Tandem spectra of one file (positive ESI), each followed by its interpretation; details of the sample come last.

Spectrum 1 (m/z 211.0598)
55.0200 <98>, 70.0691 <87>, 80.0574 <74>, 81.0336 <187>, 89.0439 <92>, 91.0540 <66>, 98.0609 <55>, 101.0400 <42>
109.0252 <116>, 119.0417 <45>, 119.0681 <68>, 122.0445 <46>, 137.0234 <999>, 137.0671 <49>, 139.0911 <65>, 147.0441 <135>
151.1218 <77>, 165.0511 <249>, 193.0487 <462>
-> C10H11O5+; most likely C10H10O5 as [M+H]+. No structure assigned. Confidence 0.88. Elutes at 4.3 min.
Peak assignments: 81.0336 C5H5O+; 91.0540 C7H7+; 137.0234 C7H5O3+ loss of C3H6O2; 147.0441 C9H7O2+ loss of CH2O2 + H2O; 193.0487 C10H9O4+ loss of H2O

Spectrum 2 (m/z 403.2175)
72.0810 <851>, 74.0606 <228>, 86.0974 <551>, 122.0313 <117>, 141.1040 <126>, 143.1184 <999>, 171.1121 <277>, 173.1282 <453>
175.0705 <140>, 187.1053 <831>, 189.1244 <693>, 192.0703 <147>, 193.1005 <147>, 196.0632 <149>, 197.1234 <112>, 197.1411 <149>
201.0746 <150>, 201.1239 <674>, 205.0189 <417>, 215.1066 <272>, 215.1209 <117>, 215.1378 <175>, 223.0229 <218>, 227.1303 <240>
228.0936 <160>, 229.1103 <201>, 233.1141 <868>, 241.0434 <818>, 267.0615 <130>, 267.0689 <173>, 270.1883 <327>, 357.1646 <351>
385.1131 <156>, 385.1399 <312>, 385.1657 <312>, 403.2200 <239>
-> Low-mass fragments fit 86.0974 C5H12N+, 74.0606 C3H8NO+, 72.0810 C4H10N+. Possible markers: 86.0974 (leucine or isoleucine immonium). Elutes at 4.3 min.

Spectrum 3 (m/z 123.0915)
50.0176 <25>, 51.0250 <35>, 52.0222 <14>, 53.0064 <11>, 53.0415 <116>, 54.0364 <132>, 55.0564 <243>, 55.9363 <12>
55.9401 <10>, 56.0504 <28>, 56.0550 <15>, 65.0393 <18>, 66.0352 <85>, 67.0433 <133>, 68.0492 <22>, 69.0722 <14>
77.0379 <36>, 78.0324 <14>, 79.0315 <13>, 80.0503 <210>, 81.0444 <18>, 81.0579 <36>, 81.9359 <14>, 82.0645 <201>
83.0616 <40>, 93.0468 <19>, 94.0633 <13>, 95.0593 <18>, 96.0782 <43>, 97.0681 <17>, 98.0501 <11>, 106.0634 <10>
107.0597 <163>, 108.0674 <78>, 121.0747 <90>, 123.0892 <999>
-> Low-mass fragments fit 83.0616 C4H7N2+, 81.0444 C4H5N2+, 80.0503 C5H6N+, 65.0393 C5H5+, 56.0504 C3H6N+. Elutes at 4.3 min.

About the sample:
Source given for the study: vinegar
Mass spectrometer: Agilent 5977B,  TripleTOF5600
Material: commercial vinegar
Title: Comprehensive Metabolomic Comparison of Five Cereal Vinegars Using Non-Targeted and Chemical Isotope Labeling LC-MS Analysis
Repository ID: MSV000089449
